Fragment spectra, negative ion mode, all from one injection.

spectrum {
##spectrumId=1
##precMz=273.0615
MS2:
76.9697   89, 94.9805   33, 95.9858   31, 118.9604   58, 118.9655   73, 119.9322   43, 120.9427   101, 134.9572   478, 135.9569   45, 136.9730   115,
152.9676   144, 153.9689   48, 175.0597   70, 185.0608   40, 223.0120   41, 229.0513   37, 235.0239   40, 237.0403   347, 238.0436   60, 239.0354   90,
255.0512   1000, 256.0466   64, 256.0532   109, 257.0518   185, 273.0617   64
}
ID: Tentative composition C12H17O3S2-. (p = 0.55). Observed at 9.7 min. CE 15.
Annotated peaks: 273.0617 C12H17O3S2- precursor; 255.0512 C12H15O2S2- (loss of H2O); 237.0403 C12H13OS2- (loss of 2 H2O); 152.9676 C3H5O3S2-; 136.9730 C3H5O2S2-; 134.9572 C3H3O2S2-; 120.9427 C2HO2S2-; 76.9697 CHO2S-

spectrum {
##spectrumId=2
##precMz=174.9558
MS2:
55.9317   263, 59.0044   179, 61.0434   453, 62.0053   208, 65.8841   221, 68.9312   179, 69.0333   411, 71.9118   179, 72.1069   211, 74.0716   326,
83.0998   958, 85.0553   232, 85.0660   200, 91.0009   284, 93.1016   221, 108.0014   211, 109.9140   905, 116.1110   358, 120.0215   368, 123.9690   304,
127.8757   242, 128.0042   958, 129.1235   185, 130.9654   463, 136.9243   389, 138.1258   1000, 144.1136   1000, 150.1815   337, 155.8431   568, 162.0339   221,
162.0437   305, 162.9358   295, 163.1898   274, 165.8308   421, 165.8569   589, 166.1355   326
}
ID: Tentative composition CH5O6P2-. Much of the strong signal is not assigned to this ion. Observed at 9.7 min. CE 15.

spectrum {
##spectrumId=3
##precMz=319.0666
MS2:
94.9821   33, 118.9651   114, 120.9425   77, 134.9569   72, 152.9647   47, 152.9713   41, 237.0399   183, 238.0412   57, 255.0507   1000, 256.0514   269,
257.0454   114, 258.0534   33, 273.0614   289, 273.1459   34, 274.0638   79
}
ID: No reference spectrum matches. Formula: undetermined. Mass differences fit CH2O2 to 273.0614, CH2O2 + H2O to 255.0507. Observed at 9.7 min. CE 15.

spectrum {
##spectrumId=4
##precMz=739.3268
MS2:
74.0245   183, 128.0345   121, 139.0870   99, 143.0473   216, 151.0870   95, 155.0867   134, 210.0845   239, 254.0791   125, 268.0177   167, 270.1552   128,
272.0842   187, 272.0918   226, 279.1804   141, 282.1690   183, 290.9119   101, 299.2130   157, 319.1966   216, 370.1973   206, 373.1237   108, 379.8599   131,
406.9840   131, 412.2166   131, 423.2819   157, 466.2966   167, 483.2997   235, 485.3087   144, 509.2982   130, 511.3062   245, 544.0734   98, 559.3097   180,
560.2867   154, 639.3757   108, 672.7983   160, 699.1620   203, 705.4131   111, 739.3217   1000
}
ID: Likely multiply charged ion. Another ion of the same compound would help confirm this. (p = 0.90). Observed at 9.7 min. CE 15.

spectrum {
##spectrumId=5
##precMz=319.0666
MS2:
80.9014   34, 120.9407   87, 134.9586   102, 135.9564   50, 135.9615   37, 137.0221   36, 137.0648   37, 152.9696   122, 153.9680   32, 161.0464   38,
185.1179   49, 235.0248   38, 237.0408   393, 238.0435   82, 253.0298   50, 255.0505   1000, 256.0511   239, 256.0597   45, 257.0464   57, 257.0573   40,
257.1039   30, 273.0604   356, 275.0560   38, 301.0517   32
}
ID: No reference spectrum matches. Formula candidates: C12H15O10- (41% of fragment height). Observed at 9.7 min. CE 15.

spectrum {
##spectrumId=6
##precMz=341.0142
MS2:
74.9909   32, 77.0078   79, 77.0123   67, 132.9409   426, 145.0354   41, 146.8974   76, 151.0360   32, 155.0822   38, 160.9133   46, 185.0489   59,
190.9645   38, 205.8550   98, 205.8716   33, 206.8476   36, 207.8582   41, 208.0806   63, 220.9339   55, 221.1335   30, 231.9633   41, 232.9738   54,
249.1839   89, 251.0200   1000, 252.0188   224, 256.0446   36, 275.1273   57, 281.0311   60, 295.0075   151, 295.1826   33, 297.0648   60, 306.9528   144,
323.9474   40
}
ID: Tentative composition C13H9O11-. This scan alone may not settle the call. (p = 0.81). Observed at 9.7 min. CE 15.
Annotated peaks: 251.0200 C11H7O7- (loss of C2H2O4)

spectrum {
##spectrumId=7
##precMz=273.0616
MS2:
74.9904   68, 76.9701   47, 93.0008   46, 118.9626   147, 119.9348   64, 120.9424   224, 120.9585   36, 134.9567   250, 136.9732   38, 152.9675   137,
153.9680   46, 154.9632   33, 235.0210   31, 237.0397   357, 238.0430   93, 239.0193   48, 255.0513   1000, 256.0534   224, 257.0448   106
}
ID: Tentative composition C12H17O3S2-. (p = 0.55). Observed at 9.8 min. CE 15.
Annotated peaks: 255.0513 C12H15O2S2- (loss of H2O); 239.0193 C11H11O2S2- (loss of CH6O); 152.9675 C3H5O3S2-; 120.9424 C2HO2S2-; 118.9626 C3H3OS2-; 93.0008 C2H5O2S-; 76.9701 CHO2S-; 74.9904 C2H3OS-

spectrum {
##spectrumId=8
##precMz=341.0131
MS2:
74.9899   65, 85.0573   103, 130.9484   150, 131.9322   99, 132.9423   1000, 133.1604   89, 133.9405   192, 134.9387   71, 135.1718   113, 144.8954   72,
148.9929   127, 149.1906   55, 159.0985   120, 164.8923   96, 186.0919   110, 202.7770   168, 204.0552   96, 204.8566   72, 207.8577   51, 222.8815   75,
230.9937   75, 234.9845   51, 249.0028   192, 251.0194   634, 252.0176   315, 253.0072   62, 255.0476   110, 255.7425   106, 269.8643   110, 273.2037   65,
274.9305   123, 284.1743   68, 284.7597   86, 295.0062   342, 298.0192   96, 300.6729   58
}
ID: Tentative composition C13H9O11-. Much of the strong signal is not assigned to this ion. Observed at 9.8 min. CE 15.

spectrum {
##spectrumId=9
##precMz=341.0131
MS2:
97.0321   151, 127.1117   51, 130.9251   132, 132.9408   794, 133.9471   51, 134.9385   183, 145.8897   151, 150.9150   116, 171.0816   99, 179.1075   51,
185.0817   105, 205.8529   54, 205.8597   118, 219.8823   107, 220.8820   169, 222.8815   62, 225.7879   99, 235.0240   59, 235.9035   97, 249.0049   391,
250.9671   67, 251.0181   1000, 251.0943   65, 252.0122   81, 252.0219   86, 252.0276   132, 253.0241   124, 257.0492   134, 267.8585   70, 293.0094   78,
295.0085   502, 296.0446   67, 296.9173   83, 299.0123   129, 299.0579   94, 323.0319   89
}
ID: Tentative composition C13H9O11-. Much of the strong signal is not assigned to this ion. Observed at 9.8 min. CE 15.

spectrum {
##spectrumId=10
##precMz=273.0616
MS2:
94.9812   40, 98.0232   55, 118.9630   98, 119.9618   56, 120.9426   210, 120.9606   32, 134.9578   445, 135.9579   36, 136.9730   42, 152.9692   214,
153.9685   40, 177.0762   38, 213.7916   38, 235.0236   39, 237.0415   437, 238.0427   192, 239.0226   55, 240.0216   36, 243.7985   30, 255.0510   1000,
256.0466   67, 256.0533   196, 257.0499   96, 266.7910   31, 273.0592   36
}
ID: Tentative composition C12H17O3S2-. (p = 0.55). Observed at 9.9 min. CE 15.
Annotated peaks: 273.0592 C12H17O3S2- precursor; 255.0510 C12H15O2S2- (loss of H2O); 237.0415 C12H13OS2- (loss of 2 H2O); 152.9692 C3H5O3S2-; 136.9730 C3H5O2S2-; 134.9578 C3H3O2S2-; 120.9426 C2HO2S2-; 118.9630 C3H3OS2-

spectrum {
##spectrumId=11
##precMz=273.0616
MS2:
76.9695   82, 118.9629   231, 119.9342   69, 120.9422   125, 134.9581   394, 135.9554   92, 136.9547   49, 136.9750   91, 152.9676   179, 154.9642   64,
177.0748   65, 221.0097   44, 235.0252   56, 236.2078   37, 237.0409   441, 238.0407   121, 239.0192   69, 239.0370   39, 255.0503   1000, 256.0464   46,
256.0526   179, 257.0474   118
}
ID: Tentative composition C12H17O3S2-. (p = 0.55). Observed at 9.9 min. CE 15.
Annotated peaks: 255.0503 C12H15O2S2- (loss of H2O); 239.0192 C11H11O2S2- (loss of CH6O); 237.0409 C12H13OS2- (loss of 2 H2O); 221.0097 C11H9OS2- (loss of CH8O2); 177.0748 C11H13S- (loss of CH4O3S); 152.9676 C3H5O3S2-; 134.9581 C3H3O2S2-; 120.9422 C2HO2S2-; 118.9629 C3H3OS2-; 76.9695 CHO2S-

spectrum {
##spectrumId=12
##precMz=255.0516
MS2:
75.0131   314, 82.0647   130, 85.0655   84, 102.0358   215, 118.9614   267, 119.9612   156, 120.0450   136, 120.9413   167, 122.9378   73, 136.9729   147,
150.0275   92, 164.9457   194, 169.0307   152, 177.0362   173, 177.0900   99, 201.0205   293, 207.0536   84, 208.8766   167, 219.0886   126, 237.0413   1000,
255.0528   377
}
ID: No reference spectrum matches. Formula: undetermined. Mass differences fit H2O to 237.0413, 3 H2O to 201.0205. Observed at 9.9 min. CE 15.

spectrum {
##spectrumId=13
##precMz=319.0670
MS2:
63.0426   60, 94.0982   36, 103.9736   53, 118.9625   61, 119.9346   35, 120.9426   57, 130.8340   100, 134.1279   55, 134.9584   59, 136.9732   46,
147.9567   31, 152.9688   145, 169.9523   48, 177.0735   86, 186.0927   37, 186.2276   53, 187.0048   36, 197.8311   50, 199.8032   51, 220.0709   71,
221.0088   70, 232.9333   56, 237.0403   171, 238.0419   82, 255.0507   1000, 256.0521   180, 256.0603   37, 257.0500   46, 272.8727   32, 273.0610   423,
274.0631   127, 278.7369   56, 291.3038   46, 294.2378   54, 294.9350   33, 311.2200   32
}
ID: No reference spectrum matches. Formula candidates: C12H15O10- (34% of fragment height). Observed at 9.9 min. CE 15.

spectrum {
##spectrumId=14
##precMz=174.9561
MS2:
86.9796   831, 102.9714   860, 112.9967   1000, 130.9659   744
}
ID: Tentative composition CH5O6P2-. Much of the strong signal is not assigned to this ion. Observed at 9.9 min. CE 15.

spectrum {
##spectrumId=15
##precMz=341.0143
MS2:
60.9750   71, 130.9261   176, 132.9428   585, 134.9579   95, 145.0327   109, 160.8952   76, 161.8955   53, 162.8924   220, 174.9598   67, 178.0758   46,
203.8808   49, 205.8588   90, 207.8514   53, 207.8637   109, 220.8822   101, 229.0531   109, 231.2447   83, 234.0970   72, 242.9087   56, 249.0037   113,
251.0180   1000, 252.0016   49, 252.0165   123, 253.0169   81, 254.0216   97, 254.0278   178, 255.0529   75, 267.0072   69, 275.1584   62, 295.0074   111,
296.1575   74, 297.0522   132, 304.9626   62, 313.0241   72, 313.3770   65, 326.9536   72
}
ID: Tentative composition C13H9O11-. This scan alone may not settle the call. Much of the strong signal is not assigned to this ion. Observed at 9.9 min. CE 15.

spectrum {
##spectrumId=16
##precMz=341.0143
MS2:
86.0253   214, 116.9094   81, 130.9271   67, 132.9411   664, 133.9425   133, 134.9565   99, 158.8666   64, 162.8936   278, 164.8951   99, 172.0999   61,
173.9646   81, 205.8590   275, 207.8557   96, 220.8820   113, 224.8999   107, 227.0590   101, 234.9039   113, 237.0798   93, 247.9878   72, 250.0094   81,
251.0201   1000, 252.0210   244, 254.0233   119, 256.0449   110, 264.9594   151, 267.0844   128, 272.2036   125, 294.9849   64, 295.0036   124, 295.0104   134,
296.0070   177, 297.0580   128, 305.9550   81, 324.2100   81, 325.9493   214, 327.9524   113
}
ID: Tentative composition C13H9O11-. This scan alone may not settle the call. Much of the strong signal is not assigned to this ion. Observed at 9.9 min. CE 15.

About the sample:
MS platform: Waters SYNAPT G2-S
